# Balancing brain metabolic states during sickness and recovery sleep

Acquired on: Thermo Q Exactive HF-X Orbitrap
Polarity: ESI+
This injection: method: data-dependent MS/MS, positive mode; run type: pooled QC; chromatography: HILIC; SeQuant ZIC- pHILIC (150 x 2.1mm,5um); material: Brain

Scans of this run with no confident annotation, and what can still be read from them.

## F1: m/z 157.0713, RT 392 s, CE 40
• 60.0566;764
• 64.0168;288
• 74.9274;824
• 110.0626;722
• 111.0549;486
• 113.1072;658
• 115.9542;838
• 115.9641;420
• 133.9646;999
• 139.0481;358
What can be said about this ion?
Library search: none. No confident formula. Low-mass fragments fit 111.0549 C5H7N2O+. The spectrum may be mixed.

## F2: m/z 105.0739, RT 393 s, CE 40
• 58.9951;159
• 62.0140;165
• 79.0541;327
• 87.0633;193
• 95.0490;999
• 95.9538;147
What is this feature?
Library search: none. No confident formula. Losses from the precursor: H2O to 87.0633.

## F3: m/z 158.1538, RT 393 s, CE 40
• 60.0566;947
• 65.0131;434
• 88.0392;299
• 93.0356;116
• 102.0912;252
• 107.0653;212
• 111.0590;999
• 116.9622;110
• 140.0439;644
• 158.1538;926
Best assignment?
Tentative composition C9H20NO+. Much of the strong signal is not assigned to this ion. The spectrum may be mixed.

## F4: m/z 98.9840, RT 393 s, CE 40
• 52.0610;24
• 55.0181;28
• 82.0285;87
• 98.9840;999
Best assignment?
Tentative composition H4O4P+. May be an in-source fragment.

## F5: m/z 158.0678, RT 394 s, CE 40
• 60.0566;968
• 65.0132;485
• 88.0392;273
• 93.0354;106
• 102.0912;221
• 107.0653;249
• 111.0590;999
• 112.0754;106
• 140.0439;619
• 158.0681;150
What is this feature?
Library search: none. No confident formula. Low-mass fragments fit 112.0754 C6H10NO+, 88.0392 C3H6NO2+.

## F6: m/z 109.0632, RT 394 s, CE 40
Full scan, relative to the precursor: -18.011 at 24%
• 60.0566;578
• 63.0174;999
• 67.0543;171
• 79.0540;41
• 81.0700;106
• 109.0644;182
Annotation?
Tentative composition C7H9O+.

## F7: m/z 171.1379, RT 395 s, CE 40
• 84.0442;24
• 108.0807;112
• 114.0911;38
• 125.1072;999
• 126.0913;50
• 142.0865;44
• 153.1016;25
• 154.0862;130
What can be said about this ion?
Tentative composition C10H19O2+. The spectrum may be mixed.

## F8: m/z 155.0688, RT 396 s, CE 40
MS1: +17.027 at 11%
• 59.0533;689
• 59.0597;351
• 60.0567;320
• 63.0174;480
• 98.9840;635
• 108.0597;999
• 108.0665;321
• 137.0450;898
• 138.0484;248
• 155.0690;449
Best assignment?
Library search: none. No confident formula.

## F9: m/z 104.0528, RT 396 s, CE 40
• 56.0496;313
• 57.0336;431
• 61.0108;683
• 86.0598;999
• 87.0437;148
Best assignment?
Tentative composition C4H10NS+. May be an in-source fragment. The spectrum may be mixed.

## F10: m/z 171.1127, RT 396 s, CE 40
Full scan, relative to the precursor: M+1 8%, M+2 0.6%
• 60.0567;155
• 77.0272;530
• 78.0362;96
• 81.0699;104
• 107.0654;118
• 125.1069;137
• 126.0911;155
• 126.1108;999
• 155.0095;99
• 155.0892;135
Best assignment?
C8H15N2O2+; most likely C8H14N2O2 as [M+H]+. No structure assigned. Much of the strong signal is not assigned to this ion.

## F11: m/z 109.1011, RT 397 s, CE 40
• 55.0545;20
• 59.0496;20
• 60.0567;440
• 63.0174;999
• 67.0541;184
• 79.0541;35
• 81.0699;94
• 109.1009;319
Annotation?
Ion formula C8H13+; adduct and structure open. May be an in-source fragment. Much of the strong signal is not assigned to this ion. The spectrum may be mixed.

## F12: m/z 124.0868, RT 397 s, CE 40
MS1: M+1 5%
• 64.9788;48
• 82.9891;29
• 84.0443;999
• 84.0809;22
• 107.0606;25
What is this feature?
Tentative composition C6H10N3+. Much of the strong signal is not assigned to this ion.

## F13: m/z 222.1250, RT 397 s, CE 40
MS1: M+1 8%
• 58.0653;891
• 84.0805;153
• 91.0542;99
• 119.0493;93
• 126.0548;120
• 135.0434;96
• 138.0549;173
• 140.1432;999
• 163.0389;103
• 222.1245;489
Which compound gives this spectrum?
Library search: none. Ranked ion formulas (unconfirmed): C10H21ClNO2+, score 0.10. Low-mass fragments fit 140.1432 C9H18N+, 138.0549 C7H8NO2+, 126.0548 C6H8NO2+, 91.0542 C7H7+, 84.0805 C5H10N+, 58.0653 C3H8N+. Often a marker: 84.0805 (lysine or pipecolate immonium); isomers are possible.

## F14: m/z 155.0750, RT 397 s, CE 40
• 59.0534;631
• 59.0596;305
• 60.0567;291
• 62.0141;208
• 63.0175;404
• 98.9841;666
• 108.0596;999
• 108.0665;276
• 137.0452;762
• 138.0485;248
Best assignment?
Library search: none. No confident formula. The spectrum may be mixed.

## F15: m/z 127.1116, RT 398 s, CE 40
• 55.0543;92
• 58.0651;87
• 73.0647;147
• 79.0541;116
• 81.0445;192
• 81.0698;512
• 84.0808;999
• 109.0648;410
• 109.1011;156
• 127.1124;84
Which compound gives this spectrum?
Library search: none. No confident formula. Losses from the precursor: C2H6O to 81.0698. Low-mass fragments fit 109.1011 C8H13+, 84.0808 C5H10N+, 81.0698 C6H9+, 73.0647 C4H9O+, 58.0651 C3H8N+, 55.0543 C4H7+. Often a marker: 84.0808 (lysine or pipecolate immonium); isomers are possible. The spectrum may be mixed.

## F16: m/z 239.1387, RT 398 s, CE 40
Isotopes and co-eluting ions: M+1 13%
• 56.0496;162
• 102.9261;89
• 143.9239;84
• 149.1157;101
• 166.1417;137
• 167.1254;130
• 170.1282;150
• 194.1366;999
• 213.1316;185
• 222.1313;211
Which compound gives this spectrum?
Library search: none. No confident formula. Low-mass fragments fit 170.1282 C8H16N3O+, 56.0496 C3H6N+.

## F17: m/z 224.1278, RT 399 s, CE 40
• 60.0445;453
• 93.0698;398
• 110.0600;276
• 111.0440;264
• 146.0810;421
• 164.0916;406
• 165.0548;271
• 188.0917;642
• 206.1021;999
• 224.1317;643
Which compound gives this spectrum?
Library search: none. No confident formula. Losses from the precursor: C6H6 to 146.0810. Low-mass fragments fit 146.0810 C6H12NO3+, 111.0440 C6H7O2+, 110.0600 C6H8NO+, 93.0698 C7H9+, 60.0445 C2H6NO+. The spectrum may be mixed.

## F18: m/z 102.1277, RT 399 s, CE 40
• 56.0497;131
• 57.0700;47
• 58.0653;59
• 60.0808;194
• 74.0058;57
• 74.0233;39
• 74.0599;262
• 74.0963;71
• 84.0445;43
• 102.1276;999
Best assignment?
Ion formula C6H16N+; adduct and structure open. May be an in-source fragment. The spectrum may be mixed.

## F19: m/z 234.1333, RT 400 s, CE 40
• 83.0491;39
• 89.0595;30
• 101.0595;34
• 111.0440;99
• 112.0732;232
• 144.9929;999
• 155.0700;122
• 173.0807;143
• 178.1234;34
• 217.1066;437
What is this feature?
Ion formula C10H20NO5+; adduct and structure open. The spectrum may be mixed.

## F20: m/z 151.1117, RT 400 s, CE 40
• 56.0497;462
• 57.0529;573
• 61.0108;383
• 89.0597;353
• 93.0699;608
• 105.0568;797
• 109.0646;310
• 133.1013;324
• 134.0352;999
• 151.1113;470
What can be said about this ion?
Ion formula C10H15O+; adduct and structure open. Much of the strong signal is not assigned to this ion. The spectrum may be mixed.

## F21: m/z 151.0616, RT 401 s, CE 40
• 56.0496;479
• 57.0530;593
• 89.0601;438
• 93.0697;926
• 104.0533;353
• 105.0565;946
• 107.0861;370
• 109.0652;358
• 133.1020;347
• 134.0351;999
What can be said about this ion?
Ion formula C5H12NO2S+; adduct and structure open. What was isolated is the M+1 isotope of that ion. The spectrum may be mixed.

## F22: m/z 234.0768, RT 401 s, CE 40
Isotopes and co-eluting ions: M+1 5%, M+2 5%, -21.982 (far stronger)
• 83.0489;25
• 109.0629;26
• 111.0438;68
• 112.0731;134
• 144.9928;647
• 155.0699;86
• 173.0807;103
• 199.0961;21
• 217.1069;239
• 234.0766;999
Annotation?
C7H17NNaO4S+; most likely C7H17NO4S as [M+Na]+. No structure assigned. Likely class: Organic sulfonic acids and derivatives.
Ranked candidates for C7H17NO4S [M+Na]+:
- C[N+](C)(CCO)CCCS(=O)(=O)[O-]: 0.35
- other: 0.65
Peak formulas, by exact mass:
- 111.0438 C6H7O2+ (loss of CH10NNaO2S)
- 112.0731 C4H11NNaO+ (loss of C3H6O3S)
- 144.9928 C3H6NaO3S+ (loss of C4H11NO)
- 234.0766 C7H17NNaO4S+ precursor

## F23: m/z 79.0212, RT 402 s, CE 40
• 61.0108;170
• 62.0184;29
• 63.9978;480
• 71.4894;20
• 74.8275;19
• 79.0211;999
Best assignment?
[M+H]+ of C2H6OS; probably Dimethyl sulfoxide, C[S+](C)[O-] or a near isomer.
Ranked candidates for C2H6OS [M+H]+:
- Dimethyl sulfoxide, C[S+](C)[O-]: 0.45
- other: 0.55
Peak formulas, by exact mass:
- 61.0108 C2H5S+ (loss of H2O)
- 79.0211 C2H7OS+ precursor

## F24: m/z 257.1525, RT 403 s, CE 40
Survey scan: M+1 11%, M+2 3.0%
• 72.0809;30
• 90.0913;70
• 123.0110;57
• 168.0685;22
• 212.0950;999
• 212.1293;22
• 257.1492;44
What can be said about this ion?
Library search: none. No confident formula. Losses from the precursor: C2H7N to 212.0950. Low-mass fragments fit 90.0913 C4H12NO+.

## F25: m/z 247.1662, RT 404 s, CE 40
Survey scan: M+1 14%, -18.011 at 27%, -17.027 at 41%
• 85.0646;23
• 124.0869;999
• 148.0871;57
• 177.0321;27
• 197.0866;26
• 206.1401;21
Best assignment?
Tentative composition C12H19N6+.
Peak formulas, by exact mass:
- 124.0869 C6H10N3+ (loss of C6H9N3)
- 148.0871 C8H10N3+ (loss of C4H9N3)

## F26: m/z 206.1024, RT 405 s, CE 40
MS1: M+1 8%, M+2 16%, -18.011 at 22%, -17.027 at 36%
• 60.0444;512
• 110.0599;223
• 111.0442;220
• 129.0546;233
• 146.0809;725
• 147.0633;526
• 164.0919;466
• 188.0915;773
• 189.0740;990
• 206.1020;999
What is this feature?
Ion formula C8H16NO5+; adduct and structure open. Likely class: Organooxygen compounds.
Ranked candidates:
- 1-Deoxy-N-acetylglucosamine, CC(=O)NC1COC(CO)C(O)C1O as [M+H]+: 0.28
- N-(1,3,4,5,6-pentahydroxyhexan-2-yl)acetamide, CC(=O)NC(CO)C(O)C(O)C(O)CO as [M+H-H2O]+: 0.16
- CC(=O)NC1C(O)COC(CO)C1O as [M+H]+: 0.06
- other: 0.50
Peak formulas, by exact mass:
- 60.0444 C2H6NO+ (loss of C6H10O4)
- 110.0599 C6H8NO+ (loss of C2H8O4)
- 111.0442 C6H7O2+ (loss of C2H9NO3)
- 129.0546 C6H9O3+ (loss of C2H7NO2)
- 146.0809 C6H12NO3+ (loss of C2H4O2)
- 164.0919 C6H14NO4+ (loss of C2H2O)
- 188.0915 C8H14NO4+ (loss of H2O)
- 206.1020 C8H16NO5+ precursor

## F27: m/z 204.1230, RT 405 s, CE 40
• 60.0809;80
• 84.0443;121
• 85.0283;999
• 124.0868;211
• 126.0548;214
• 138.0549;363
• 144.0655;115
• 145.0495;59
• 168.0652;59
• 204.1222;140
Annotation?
Tentatively Acetylcarnitine, CC(=O)OC(CC(=O)O)C[N+](C)(C)C or a related isomer (C9H18NO4, [M]+). Likely class: Fatty Acyls. The spectrum may be mixed.
Ranked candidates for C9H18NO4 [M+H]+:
- Acetylcarnitine, CC(=O)OC(CC(=O)O)C[N+](C)(C)C: 0.30
- other: 0.70
Peak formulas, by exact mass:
- 60.0809 C3H10N+ (loss of C6H8O4)
- 84.0443 C4H6NO+ (loss of C5H12O3)
- 85.0283 C4H5O2+ (loss of C5H13NO2)
- 126.0548 C6H8NO2+ (loss of C3H10O2)
- 138.0549 C7H8NO2+ (loss of C2H10O2)
- 144.0655 C6H10NO3+ (loss of C3H8O)
- 145.0495 C6H9O4+ (loss of C3H9N)
- 204.1222 C9H18NO4+ precursor

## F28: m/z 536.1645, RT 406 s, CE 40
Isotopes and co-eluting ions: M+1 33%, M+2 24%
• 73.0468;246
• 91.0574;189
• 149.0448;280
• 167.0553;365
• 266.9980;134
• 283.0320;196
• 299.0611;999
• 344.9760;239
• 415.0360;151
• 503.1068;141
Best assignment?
Likely siloxane background ion.

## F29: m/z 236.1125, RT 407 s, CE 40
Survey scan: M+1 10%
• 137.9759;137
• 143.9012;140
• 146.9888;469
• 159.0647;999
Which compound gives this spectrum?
Tentatively triacetin, CC(=O)OCC(COC(C)=O)OC(C)=O or a related isomer (C9H14O6, [M+NH4]+).
Ranked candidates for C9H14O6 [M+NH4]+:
- triacetin, CC(=O)OCC(COC(C)=O)OC(C)=O: 0.41
- other: 0.59
Peak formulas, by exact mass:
- 159.0647 C7H11O4+ (loss of C2H7NO2)

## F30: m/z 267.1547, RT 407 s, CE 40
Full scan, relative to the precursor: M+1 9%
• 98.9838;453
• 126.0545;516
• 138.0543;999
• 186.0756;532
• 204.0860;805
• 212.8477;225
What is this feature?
[M+NH4]+ of C10H19NO6; best candidate, uncertain: CCOC1OC(CO)C(O)C(O)C1NC(C)=O. Likely class: Organooxygen compounds.
Ranked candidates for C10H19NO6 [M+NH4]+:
- CCOC1OC(CO)C(O)C(O)C1NC(C)=O: 0.52
- other: 0.48
Peak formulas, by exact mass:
- 126.0545 C6H8NO2+ (loss of C4H15NO4)
- 138.0543 C7H8NO2+ (loss of C3H15NO4)
- 186.0756 C8H12NO4+ (loss of C2H11NO2)
- 204.0860 C8H14NO5+ (loss of C2H9NO)

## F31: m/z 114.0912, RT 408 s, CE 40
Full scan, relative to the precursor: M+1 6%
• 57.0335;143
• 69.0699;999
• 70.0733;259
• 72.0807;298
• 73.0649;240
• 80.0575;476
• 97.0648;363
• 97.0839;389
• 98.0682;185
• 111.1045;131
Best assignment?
C6H12NO+; most likely C6H11NO as [M+H]+. No structure assigned.
Peak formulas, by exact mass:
- 57.0335 C3H5O+ (loss of C3H7N)
- 69.0699 C5H9+ (loss of CH3NO)
- 72.0807 C4H10N+ (loss of C2H2O)
- 73.0649 C4H9O+ (loss of C2H3N)
- 97.0648 C6H9O+ (loss of NH3)

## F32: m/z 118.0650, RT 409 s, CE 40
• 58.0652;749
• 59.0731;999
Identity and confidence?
Ion formula C8H8N+; adduct and structure open. The spectrum may be mixed.

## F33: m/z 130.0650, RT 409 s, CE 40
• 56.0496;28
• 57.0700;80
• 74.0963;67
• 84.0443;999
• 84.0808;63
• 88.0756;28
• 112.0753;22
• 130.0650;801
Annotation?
Tentative composition C9H8N+. May be an in-source fragment. The spectrum may be mixed.

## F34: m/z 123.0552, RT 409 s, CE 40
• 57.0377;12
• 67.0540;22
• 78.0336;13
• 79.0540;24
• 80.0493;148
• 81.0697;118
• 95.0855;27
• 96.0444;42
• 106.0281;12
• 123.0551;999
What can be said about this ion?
[M+H]+ of C6H6N2O; probably Nicotinamide, NC(=O)c1cccnc1 or a near isomer. Likely class: Pyridines and derivatives. The spectrum may be mixed.
Ranked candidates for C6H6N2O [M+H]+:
- Nicotinamide, NC(=O)c1cccnc1: 0.47
- other: 0.53
Peak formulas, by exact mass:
- 67.0540 C5H7+ (loss of CN2O)
- 78.0336 C5H4N+ (loss of CH3NO)
- 80.0493 C5H6N+ (loss of HNCO)
- 96.0444 C5H6NO+ (loss of HCN)
- 106.0281 C6H4NO+ (loss of NH3)
- 123.0551 C6H7N2O+ precursor
